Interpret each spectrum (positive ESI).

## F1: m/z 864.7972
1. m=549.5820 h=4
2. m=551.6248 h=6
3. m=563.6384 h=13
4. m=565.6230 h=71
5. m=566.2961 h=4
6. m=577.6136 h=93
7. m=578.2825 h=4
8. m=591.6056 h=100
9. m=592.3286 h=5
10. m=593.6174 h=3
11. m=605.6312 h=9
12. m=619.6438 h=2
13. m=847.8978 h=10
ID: Ion formula C54H106NO6+; adduct and structure open. Likely class: Glycerolipids. This scan alone may not settle the call. Observed at 4255 s.
Annotated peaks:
  591.6056 C40H79O2+

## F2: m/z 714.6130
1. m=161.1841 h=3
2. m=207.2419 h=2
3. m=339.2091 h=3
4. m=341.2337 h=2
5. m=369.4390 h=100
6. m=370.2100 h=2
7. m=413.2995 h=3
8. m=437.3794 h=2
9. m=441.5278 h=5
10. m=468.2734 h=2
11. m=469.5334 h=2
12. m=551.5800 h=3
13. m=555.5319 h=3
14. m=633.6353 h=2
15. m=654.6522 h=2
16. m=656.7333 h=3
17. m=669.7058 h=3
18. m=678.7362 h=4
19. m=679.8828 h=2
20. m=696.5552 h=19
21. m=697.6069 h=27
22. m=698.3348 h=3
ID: Tentative composition C49H80NO2+. This scan alone may not settle the call. Some main peaks are unassigned, so the spectrum may be mixed. Observed at 4255 s.

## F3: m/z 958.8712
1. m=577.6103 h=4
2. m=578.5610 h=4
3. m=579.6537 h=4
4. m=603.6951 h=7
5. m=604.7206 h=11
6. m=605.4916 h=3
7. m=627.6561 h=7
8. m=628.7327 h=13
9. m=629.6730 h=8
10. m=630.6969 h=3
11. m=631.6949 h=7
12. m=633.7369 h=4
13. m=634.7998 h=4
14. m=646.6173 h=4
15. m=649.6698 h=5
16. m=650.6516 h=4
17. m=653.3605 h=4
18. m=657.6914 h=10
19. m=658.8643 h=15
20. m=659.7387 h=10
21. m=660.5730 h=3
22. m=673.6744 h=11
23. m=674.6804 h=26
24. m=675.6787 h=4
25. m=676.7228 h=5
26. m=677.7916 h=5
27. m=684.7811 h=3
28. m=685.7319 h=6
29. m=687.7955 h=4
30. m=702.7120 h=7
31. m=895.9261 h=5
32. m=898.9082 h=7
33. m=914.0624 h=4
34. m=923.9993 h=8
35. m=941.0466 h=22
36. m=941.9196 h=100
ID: Tentative composition C61H116NO6+. This scan alone may not settle the call. Observed at 4258 s.

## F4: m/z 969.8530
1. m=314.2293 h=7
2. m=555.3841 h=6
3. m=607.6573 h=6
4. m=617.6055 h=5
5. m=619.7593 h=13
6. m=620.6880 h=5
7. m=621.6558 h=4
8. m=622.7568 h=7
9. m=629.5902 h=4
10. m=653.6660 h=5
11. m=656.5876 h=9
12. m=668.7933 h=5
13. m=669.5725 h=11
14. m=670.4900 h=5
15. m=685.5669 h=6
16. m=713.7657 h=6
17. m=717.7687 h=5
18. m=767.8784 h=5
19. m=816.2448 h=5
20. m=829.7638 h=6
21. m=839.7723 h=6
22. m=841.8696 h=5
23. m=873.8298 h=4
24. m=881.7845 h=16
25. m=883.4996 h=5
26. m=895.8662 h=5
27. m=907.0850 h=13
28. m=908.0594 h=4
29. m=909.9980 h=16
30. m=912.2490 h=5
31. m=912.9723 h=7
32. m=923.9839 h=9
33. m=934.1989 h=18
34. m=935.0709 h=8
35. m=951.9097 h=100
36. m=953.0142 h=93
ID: Tentative composition C61H113N2O6+. Another ion of the same compound would help confirm this. Some main peaks are unassigned, so the spectrum may be mixed. Observed at 4258 s.

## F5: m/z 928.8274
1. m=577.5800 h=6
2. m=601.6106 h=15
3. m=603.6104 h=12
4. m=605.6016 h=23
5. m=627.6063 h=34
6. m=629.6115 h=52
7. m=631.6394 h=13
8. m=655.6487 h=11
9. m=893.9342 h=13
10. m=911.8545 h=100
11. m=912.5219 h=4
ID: Tentative composition C59H110NO6+. Observed at 4261 s.

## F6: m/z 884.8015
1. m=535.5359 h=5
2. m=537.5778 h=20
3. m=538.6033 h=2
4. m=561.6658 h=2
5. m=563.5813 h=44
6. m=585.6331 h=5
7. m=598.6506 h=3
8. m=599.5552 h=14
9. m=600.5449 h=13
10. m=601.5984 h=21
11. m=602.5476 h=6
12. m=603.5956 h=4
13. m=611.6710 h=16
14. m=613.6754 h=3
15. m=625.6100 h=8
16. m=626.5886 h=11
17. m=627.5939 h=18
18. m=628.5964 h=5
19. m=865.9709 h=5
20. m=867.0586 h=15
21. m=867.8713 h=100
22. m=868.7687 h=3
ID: Tentative composition C57H106NO5+. Observed at 4261 s.

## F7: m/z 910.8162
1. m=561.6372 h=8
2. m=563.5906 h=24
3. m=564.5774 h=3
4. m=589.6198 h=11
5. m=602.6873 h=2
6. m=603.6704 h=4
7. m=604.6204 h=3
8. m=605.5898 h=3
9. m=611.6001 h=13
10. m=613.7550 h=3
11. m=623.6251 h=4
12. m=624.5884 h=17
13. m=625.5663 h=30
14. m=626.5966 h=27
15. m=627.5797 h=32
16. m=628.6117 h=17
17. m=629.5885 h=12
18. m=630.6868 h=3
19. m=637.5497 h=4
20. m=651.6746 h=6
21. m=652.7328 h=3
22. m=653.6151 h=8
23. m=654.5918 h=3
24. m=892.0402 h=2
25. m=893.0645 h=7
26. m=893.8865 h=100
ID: Tentative composition C59H108NO5+. This scan alone may not settle the call. Observed at 4263 s.

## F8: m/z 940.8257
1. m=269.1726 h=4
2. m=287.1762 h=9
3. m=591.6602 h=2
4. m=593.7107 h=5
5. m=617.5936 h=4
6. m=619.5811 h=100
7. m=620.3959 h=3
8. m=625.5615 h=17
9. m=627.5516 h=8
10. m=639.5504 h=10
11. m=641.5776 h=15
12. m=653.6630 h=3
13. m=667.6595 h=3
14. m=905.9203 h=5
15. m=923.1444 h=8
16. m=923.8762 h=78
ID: Tentative composition C60H110NO6+. Observed at 4263 s.
Annotated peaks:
  619.5811 C44H75O+
  627.5516 C38H75O6+
  639.5504 C39H75O6+

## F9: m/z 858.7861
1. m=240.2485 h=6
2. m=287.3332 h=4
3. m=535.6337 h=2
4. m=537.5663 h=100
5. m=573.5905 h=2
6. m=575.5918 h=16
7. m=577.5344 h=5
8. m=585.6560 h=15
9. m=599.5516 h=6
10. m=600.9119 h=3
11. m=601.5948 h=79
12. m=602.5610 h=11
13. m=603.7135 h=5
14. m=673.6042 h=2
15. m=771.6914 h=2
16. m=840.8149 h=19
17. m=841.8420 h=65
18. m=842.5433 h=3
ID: Tentative composition C55H104NO5+. This scan alone may not settle the call. Observed at 4265 s.

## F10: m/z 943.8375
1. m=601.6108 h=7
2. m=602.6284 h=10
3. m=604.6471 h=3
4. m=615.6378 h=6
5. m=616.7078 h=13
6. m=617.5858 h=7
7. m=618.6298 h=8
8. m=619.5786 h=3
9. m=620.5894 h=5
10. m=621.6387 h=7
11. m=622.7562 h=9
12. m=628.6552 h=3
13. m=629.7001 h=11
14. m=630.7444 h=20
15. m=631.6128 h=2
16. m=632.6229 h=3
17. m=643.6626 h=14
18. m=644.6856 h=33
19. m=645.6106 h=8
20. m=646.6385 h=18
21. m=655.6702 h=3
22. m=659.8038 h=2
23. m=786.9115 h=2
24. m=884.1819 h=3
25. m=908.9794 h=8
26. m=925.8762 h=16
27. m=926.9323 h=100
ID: Tentative composition C59H111N2O6+. Another ion of the same compound would help confirm this. Observed at 4265 s.

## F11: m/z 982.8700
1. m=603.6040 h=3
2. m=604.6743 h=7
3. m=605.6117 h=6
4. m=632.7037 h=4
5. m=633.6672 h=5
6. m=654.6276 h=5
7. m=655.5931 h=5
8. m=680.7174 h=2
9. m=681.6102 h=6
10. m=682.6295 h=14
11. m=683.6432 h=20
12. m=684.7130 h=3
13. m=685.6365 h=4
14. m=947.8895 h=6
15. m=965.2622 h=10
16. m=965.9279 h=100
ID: Tentative composition C63H116NO6+. This scan alone may not settle the call. Some main peaks are unassigned, so the spectrum may be mixed. Observed at 4266 s.

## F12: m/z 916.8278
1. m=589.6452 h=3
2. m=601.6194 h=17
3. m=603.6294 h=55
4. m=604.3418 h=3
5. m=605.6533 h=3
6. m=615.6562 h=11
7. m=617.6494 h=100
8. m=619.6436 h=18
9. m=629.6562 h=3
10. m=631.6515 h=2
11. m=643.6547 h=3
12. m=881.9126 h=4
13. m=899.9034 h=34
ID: Tentative composition C58H110NO6+. Observed at 4271 s.

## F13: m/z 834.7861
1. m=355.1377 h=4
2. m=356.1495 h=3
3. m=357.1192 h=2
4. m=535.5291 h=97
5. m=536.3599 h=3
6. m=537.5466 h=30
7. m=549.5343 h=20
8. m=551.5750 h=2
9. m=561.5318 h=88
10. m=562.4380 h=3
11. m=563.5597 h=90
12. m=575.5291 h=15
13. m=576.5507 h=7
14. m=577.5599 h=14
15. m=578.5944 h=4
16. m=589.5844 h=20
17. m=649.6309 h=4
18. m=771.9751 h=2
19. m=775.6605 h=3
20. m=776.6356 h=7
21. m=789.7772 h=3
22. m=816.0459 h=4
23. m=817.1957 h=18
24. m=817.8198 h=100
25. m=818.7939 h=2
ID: Tentative composition C53H104NO5+. Observed at 4272 s.

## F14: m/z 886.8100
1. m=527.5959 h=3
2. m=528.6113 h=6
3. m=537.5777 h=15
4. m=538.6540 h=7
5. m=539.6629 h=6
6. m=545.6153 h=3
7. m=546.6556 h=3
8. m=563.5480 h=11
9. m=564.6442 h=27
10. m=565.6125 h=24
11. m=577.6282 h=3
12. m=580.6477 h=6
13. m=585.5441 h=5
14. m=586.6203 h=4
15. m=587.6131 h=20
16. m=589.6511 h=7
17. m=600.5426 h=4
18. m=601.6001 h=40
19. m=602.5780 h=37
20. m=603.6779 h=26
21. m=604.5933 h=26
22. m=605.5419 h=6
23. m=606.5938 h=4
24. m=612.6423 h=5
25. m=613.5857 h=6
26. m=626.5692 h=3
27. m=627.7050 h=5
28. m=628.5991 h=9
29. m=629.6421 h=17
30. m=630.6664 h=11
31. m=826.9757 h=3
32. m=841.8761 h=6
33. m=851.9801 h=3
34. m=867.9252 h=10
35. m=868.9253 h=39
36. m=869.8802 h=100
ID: Tentative composition C57H106NO5+. What was isolated is the M+2 isotope of that ion. Observed at 4272 s.

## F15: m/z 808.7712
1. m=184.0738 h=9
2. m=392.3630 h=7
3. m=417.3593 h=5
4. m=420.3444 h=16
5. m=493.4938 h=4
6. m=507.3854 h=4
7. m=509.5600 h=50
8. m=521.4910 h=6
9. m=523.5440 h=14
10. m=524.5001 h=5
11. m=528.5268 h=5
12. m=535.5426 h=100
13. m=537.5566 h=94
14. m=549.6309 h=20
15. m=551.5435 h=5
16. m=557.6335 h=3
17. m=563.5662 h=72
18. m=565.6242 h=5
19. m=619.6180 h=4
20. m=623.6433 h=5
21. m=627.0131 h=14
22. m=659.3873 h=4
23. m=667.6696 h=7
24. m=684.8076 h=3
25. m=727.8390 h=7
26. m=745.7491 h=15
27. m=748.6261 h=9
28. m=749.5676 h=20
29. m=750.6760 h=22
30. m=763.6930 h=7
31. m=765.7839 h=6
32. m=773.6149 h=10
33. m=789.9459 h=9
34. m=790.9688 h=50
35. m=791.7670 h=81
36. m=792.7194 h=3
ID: Tentative composition C51H102NO5+. Observed at 4273 s.
Annotated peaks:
  420.3444 C26H46NO3+
  521.4910 C34H65O3+
  523.5440 C35H71O2+
  524.5001 C33H66NO3+
  535.5426 C36H71O2+
  537.5566 C36H73O2+
  549.6309 C39H81+
  565.6242 C39H81O+

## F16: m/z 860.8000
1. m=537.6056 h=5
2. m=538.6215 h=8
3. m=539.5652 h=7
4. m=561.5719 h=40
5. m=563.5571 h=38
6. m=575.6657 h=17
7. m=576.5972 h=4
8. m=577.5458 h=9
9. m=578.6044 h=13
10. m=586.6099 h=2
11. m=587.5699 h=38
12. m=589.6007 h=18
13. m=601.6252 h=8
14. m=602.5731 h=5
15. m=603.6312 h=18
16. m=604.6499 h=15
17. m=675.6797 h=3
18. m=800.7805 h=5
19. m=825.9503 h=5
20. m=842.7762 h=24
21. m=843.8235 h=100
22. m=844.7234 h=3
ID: Tentative composition C55H106NO5+. This scan alone may not settle the call. Observed at 4274 s.

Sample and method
Sample origin: Mus musculus
Instrument: LTQ Orbitrap Velos
Study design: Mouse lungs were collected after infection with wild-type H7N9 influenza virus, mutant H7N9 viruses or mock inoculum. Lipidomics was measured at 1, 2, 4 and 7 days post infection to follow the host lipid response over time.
Time: 4 days
Method: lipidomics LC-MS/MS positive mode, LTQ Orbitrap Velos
Material: lung
Data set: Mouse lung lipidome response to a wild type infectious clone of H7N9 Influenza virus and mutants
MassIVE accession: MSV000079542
